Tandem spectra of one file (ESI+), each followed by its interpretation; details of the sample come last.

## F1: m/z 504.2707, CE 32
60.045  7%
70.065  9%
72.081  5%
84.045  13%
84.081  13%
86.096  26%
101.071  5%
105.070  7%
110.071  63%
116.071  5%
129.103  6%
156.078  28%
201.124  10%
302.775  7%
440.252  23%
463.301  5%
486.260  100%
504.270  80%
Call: C26H38N3O7+; most likely C26H37N3O7 as [M+H]+. No structure assigned. Observed at 7.2 min.
Peak formulas, by exact mass: m/z 504.270 precursor | m/z 486.260 C26H36N3O6+ loss of H2O | m/z 440.252 C22H36N2O7+• | m/z 201.124 C9H17N2O3+ | m/z 129.103 C6H13N2O+ | m/z 116.071 C5H10NO2+ | m/z 110.071 C5H8N3+ | m/z 105.070 C8H9+ | m/z 101.071 C4H9N2O+ | m/z 86.096 C5H12N+ | m/z 84.081 C5H10N+ | m/z 84.045 C4H6NO+ | m/z 72.081 C4H10N+ | m/z 70.065 C4H8N+ | m/z 60.045 C2H6NO+

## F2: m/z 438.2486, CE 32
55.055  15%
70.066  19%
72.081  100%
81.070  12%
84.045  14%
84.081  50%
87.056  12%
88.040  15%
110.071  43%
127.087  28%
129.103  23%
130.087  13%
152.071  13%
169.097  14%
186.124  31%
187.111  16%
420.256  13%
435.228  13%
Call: Small ions: 169.097 C8H13N2O2+, 152.071 C8H10NO2+, 130.087 C6H12NO2+, 127.087 C6H11N2O+, 110.071 C5H8N3+, 88.040 C3H6NO2+, 87.056 C3H7N2O+, 84.081 C5H10N+, 84.045 C4H6NO+, 81.070 C6H9+, 72.081 C4H10N+, 70.066 C4H8N+. Commonly read as 110.071 (histidine immonium), 84.081 (lysine or pipecolate immonium), 70.066 (proline immonium), though other structures fit. The spectrum may be mixed. Observed at 7.2 min.

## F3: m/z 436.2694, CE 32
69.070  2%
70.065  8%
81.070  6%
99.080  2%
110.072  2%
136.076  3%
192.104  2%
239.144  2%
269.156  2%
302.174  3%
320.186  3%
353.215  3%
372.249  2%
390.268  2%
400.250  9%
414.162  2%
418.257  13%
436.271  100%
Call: Ion formula C24H38NO6+; adduct and structure open. Observed at 7.2 min.
Peak formulas, by exact mass: m/z 436.271 precursor | m/z 400.250 C24H34NO4+ loss of 2 H2O | m/z 320.186 C18H26NO4+ | m/z 302.174 C18H24NO3+ | m/z 136.076 C8H10NO+ | m/z 99.080 C6H11O+ | m/z 81.070 C6H9+ | m/z 70.065 C4H8N+ | m/z 69.070 C5H9+

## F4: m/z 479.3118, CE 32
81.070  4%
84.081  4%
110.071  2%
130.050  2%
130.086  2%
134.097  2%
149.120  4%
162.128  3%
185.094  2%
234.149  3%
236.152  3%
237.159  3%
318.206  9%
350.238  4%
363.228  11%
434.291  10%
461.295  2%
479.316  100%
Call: Losses from the precursor: CH3NO to 434.291. Small ions: 162.128 C11H16N+, 134.097 C9H12N+, 130.050 C5H8NO3+, 84.081 C5H10N+, 81.070 C6H9+. Commonly read as 84.081 (lysine or pipecolate immonium), though other structures fit. Observed at 7.2 min.

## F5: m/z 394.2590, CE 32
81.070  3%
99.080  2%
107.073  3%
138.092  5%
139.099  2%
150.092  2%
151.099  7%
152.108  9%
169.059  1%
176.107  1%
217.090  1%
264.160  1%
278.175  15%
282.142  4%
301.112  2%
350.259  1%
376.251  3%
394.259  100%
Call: Ion formula probably C22H36NO5+. This scan alone may not settle the call. Observed at 7.2 min.
Peak formulas, by exact mass: m/z 394.259 precursor | m/z 278.175 C16H24NO3+ | m/z 264.160 C15H22NO3+ | m/z 176.107 C11H14NO+ | m/z 152.108 C9H14NO+ | m/z 151.099 C9H13NO+• | m/z 150.092 C9H12NO+ | m/z 138.092 C8H12NO+ | m/z 107.073 C7H9N+• | m/z 99.080 C6H11O+ | m/z 81.070 C6H9+

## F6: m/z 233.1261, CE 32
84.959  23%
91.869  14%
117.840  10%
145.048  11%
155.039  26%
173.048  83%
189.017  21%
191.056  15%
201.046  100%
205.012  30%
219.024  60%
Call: Ion formula C11H18N2NaO2+; adduct and structure open. This ion alone may not settle the call. Some main peaks are unassigned, so the spectrum may be mixed. The spectrum may be mixed. Observed at 7.2 min.

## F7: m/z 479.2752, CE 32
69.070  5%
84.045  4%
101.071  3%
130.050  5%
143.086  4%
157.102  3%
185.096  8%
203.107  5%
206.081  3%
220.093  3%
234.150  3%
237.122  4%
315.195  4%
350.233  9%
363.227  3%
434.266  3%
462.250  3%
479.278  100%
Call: Ion formula probably C25H39N2O7+. The spectrum may be mixed. Observed at 7.3 min.
Peak formulas, by exact mass: m/z 479.278 precursor | m/z 462.250 C25H36NO7+ loss of NH3 | m/z 363.227 C20H31N2O4+ | m/z 350.233 C20H32NO4+ | m/z 315.195 C20H27O3+ | m/z 234.150 C14H20NO2+ | m/z 206.081 C11H12NO3+ | m/z 203.107 C13H15O2+ | m/z 185.096 C13H13O+ | m/z 157.102 C12H13+ | m/z 143.086 C11H11+ | m/z 130.050 C5H8NO3+ | m/z 101.071 C4H9N2O+ | m/z 84.045 C4H6NO+ | m/z 69.070 C5H9+

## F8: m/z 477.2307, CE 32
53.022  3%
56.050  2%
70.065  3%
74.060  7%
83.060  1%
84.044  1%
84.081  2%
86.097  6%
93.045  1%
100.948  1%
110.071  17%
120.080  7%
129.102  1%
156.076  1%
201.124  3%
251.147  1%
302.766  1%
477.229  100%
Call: Small ions: 156.076 C6H10N3O2+, 129.102 C6H13N2O+, 120.080 C8H10N+, 110.071 C5H8N3+, 93.045 C5H5N2+, 86.097 C5H12N+, 84.081 C5H10N+, 84.044 C4H6NO+, 74.060 C3H8NO+, 70.065 C4H8N+, 56.050 C3H6N+. Commonly read as 120.080 (phenylalanine immonium), 110.071 (histidine immonium), 86.097 (leucine or isoleucine immonium), though other structures fit. Observed at 7.3 min.

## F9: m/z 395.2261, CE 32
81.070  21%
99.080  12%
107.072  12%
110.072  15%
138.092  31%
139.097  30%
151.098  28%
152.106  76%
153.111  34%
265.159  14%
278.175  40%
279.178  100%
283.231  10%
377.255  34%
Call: C17H32N4NaO5+; most likely C17H32N4O5 as [M+Na]+. No structure assigned. This scan alone may not settle the call. The spectrum may be mixed. Observed at 7.3 min.
Peak formulas, by exact mass: m/z 278.175 C16H24NO3+ | m/z 151.098 C7H11N4+ | m/z 139.097 C6H11N4+ | m/z 138.092 C8H12NO+ | m/z 110.072 C5H8N3+ | m/z 107.072 C7H9N+• | m/z 99.080 C6H11O+ | m/z 81.070 C6H9+

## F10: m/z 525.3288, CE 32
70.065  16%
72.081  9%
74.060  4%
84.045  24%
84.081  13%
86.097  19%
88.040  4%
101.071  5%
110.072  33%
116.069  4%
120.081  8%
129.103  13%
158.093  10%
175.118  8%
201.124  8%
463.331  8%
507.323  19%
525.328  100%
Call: C26H45N4O7+; most likely C26H44N4O7 as [M+H]+. No structure assigned. This scan alone may not settle the call. Observed at 7.3 min.
Peak formulas, by exact mass: m/z 525.328 precursor | m/z 201.124 C9H17N2O3+ | m/z 158.093 C6H12N3O2+ | m/z 129.103 C6H13N2O+ | m/z 120.081 C8H10N+ | m/z 110.072 C5H8N3+ | m/z 101.071 C4H9N2O+ | m/z 88.040 C3H6NO2+ | m/z 86.097 C5H12N+ | m/z 84.081 C5H10N+ | m/z 84.045 C4H6NO+ | m/z 74.060 C3H8NO+ | m/z 72.081 C4H10N+ | m/z 70.065 C4H8N+

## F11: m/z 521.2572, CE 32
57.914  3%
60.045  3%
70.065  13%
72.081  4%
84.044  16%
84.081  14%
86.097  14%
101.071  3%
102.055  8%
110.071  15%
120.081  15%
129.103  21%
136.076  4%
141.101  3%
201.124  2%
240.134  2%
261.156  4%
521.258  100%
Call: Small ions: 136.076 C8H10NO+, 129.103 C6H13N2O+, 120.081 C8H10N+, 110.071 C5H8N3+, 102.055 C4H8NO2+, 101.071 C4H9N2O+, 86.097 C5H12N+, 84.081 C5H10N+, 84.044 C4H6NO+, 72.081 C4H10N+, 70.065 C4H8N+, 60.045 C2H6NO+. Commonly read as 136.076 (tyrosine immonium), 120.081 (phenylalanine immonium), 110.071 (histidine immonium), though other structures fit. The spectrum may be mixed. Observed at 7.3 min.

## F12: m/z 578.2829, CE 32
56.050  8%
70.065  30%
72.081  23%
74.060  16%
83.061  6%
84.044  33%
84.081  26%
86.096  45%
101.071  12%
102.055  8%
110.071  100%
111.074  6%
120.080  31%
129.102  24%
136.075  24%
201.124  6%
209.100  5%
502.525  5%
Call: Small ions: 120.080 C8H10N+, 110.071 C5H8N3+, 102.055 C4H8NO2+, 101.071 C4H9N2O+, 86.096 C5H12N+, 84.081 C5H10N+, 84.044 C4H6NO+, 83.061 C4H7N2+, 74.060 C3H8NO+, 72.081 C4H10N+, 70.065 C4H8N+, 56.050 C3H6N+. Commonly read as 120.080 (phenylalanine immonium), 110.071 (histidine immonium), 86.096 (leucine or isoleucine immonium), though other structures fit. Candidate ion formulas, none certain: C27H40N5O9+, score 0.11. The spectrum may be mixed. Observed at 7.3 min.

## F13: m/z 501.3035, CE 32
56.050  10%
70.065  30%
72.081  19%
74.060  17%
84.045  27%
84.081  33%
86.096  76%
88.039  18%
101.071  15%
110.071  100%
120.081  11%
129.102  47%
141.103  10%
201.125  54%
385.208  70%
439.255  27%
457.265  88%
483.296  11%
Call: C22H41N6O7+; most likely C22H40N6O7 as [M+H]+. No structure assigned. This scan alone may not settle the call. Observed at 7.3 min.
Peak formulas, by exact mass: m/z 457.265 C21H37N4O7+ loss of CH4N2 | m/z 439.255 C21H35N4O6+ loss of CH6N2O | m/z 385.208 C17H29N4O6+ | m/z 141.103 C7H13N2O+ | m/z 129.102 C6H13N2O+ | m/z 120.081 C8H10N+ | m/z 110.071 C5H8N3+ | m/z 101.071 C4H9N2O+ | m/z 88.039 C3H6NO2+ | m/z 86.096 C5H12N+ | m/z 84.081 C5H10N+ | m/z 84.045 C4H6NO+ | m/z 74.060 C3H8NO+ | m/z 72.081 C4H10N+ | m/z 70.065 C4H8N+ | m/z 56.050 C3H6N+

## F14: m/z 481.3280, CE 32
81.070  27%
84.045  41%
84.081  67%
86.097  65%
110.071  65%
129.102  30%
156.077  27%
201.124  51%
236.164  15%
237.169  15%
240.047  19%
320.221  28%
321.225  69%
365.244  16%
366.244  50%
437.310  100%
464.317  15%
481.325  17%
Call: Ion formula probably C26H45N2O6+. This scan alone may not settle the call. Observed at 7.3 min.
Peak formulas, by exact mass: m/z 481.325 precursor | m/z 366.244 C24H32NO2+ | m/z 365.244 C20H33N2O4+ | m/z 320.221 C19H30NO3+ | m/z 237.169 C11H25O5+ | m/z 236.164 C14H22NO2+ | m/z 201.124 C9H17N2O3+ | m/z 129.102 C6H13N2O+ | m/z 86.097 C5H12N+ | m/z 84.081 C5H10N+ | m/z 84.045 C4H6NO+ | m/z 81.070 C6H9+

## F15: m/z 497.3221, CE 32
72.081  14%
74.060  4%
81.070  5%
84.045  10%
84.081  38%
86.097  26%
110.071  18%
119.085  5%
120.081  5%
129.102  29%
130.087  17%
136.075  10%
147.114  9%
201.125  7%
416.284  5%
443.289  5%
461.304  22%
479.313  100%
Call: Ion formula probably C26H45N2O7+. This ion alone may not settle the call. Observed at 7.3 min.
Peak formulas, by exact mass: m/z 479.313 C26H43N2O6+ loss of H2O | m/z 443.289 C26H39N2O4+ loss of 3 H2O | m/z 147.114 C6H15N2O2+ | m/z 136.075 C8H10NO+ | m/z 130.087 C6H12NO2+ | m/z 129.102 C6H13N2O+ | m/z 120.081 C8H10N+ | m/z 119.085 C9H11+ | m/z 86.097 C5H12N+ | m/z 84.081 C5H10N+ | m/z 84.045 C4H6NO+ | m/z 81.070 C6H9+ | m/z 74.060 C3H8NO+ | m/z 72.081 C4H10N+

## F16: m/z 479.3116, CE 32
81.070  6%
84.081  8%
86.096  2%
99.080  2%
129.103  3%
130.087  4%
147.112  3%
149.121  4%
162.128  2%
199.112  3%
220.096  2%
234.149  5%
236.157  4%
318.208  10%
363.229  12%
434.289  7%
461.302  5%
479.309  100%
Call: Losses from the precursor: H2O to 461.302, CH3NO to 434.289. Candidate ion formulas, none certain: C26H43N2O6+, score 0.84. If C26H43N2O6+: peaks explained: 461.302 C26H41N2O5+, 434.289 C25H40NO5+, 363.229 C20H31N2O4+, 234.149 C14H20NO2+, 220.096 C12H14NO3+, 199.112 C14H15O+, 162.128 C11H16N+, 130.087 C6H12NO2+, 129.103 C6H13N2O+, 99.080 C6H11O+, 86.096 C5H12N+, 84.081 C5H10N+, 81.070 C6H9+. Observed at 7.3 min.

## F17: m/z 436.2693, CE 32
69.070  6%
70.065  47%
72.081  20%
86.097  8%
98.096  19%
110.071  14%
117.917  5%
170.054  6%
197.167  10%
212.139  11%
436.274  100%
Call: Small ions: 110.071 C5H8N3+, 98.096 C6H12N+, 86.097 C5H12N+, 72.081 C4H10N+, 70.065 C4H8N+, 69.070 C5H9+. Commonly read as 110.071 (histidine immonium), 86.097 (leucine or isoleucine immonium), 70.065 (proline immonium), though other structures fit. Observed at 7.3 min.

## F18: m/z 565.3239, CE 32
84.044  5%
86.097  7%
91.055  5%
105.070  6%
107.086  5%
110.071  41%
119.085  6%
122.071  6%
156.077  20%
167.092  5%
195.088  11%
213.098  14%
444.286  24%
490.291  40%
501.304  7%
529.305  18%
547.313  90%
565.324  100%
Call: Ion formula probably C28H45N4O8+. Observed at 7.4 min.
Peak formulas, by exact mass: m/z 565.324 precursor | m/z 547.313 C28H43N4O7+ loss of H2O | m/z 490.291 C26H40N3O6+ loss of C2H5NO2 | m/z 444.286 C25H38N3O4+ | m/z 213.098 C8H13N4O3+ | m/z 195.088 C8H11N4O2+ | m/z 156.077 C6H10N3O2+ | m/z 122.071 C6H8N3+ | m/z 119.085 C9H11+ | m/z 110.071 C5H8N3+ | m/z 107.086 C8H11+ | m/z 105.070 C8H9+ | m/z 91.055 C7H7+ | m/z 86.097 C5H12N+ | m/z 84.044 C4H6NO+

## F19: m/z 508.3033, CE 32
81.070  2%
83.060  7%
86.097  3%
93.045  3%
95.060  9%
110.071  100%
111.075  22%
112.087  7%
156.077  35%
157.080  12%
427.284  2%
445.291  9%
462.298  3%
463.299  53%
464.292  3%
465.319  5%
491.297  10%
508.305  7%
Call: C26H42N3O7+; most likely C26H41N3O7 as [M+H]+. No structure assigned. This scan alone may not settle the call. Observed at 7.4 min.
Peak formulas, by exact mass: m/z 508.305 precursor | m/z 156.077 C6H10N3O2+ | m/z 112.087 C5H10N3+ | m/z 110.071 C5H8N3+ | m/z 95.060 C5H7N2+ | m/z 83.060 C4H7N2+

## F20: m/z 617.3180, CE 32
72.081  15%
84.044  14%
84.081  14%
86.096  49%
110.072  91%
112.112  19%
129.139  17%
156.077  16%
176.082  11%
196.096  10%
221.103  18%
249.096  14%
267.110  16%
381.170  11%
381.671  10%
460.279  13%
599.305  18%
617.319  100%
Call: Small ions: 156.077 C6H10N3O2+, 129.139 C7H17N2+, 112.112 C7H14N+, 110.072 C5H8N3+, 86.096 C5H12N+, 84.081 C5H10N+, 84.044 C4H6NO+, 72.081 C4H10N+. Commonly read as 110.072 (histidine immonium), 86.096 (leucine or isoleucine immonium), 84.044 (glutamate or glutamine fragment), though other structures fit. Candidate ion formulas, none certain: C31H45N4O9+, score 0.37. The spectrum may be mixed. Observed at 7.4 min.

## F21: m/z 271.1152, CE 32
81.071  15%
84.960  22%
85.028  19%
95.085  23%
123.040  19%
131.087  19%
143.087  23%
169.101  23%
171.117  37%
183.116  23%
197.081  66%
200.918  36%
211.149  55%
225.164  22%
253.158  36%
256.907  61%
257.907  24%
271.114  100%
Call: Ion formula probably C11H20NaO6+. The call may need more than this one scan. Observed at 7.4 min.

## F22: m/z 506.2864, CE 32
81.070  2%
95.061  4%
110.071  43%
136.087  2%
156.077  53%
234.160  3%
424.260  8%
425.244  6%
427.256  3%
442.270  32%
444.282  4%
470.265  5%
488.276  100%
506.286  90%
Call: C26H40N3O7+; most likely C26H39N3O7 as [M+H]+. No structure assigned. Observed at 7.4 min.
Peak formulas, by exact mass: m/z 506.286 precursor | m/z 488.276 C26H38N3O6+ loss of H2O | m/z 470.265 C26H36N3O5+ loss of 2 H2O | m/z 442.270 C25H36N3O4+ loss of CH2O2 + H2O | m/z 425.244 C25H33N2O4+ loss of CH7NO3 | m/z 424.260 C25H34N3O3+ loss of CH6O4 | m/z 156.077 C6H10N3O2+ | m/z 110.071 C5H8N3+

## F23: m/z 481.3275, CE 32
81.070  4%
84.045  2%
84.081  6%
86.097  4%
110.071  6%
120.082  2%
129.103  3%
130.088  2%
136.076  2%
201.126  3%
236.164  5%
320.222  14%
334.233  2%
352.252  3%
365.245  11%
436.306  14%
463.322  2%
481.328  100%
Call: Ion formula probably C26H45N2O6+. Observed at 7.4 min.
Peak formulas, by exact mass: m/z 481.328 precursor | m/z 436.306 C25H42NO5+ loss of CH3NO | m/z 352.252 C23H32N2O+• | m/z 320.222 C19H30NO3+ | m/z 236.164 C14H22NO2+ | m/z 136.076 C8H10NO+ | m/z 129.103 C6H13N2O+ | m/z 120.082 C8H10N+ | m/z 86.097 C5H12N+ | m/z 84.081 C5H10N+ | m/z 84.045 C4H6NO+ | m/z 81.070 C6H9+

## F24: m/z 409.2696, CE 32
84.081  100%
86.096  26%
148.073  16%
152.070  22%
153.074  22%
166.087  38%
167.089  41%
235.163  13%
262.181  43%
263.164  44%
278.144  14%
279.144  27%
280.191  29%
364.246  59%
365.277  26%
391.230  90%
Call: Ion formula C22H37N2O5+; adduct and structure open. This scan alone may not settle the call. The spectrum may be mixed. Observed at 7.4 min.
Peak formulas, by exact mass: m/z 280.191 C16H26NO3+ | m/z 263.164 C16H23O3+ | m/z 262.181 C16H24NO2+ | m/z 166.087 C9H12NO2+ | m/z 152.070 C8H10NO2+ | m/z 86.096 C5H12N+ | m/z 84.081 C5H10N+

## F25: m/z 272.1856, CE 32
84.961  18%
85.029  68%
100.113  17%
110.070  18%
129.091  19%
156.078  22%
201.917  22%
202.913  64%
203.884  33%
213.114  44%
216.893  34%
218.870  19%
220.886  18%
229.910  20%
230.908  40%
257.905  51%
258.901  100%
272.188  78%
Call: Small ions: 129.091 C7H13O2+, 85.029 C4H5O2+. The spectrum may be mixed. Observed at 7.4 min.

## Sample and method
Acquired on: Thermo Q Exactive HF-X Orbitrap
Run type: pooled QC
Sample: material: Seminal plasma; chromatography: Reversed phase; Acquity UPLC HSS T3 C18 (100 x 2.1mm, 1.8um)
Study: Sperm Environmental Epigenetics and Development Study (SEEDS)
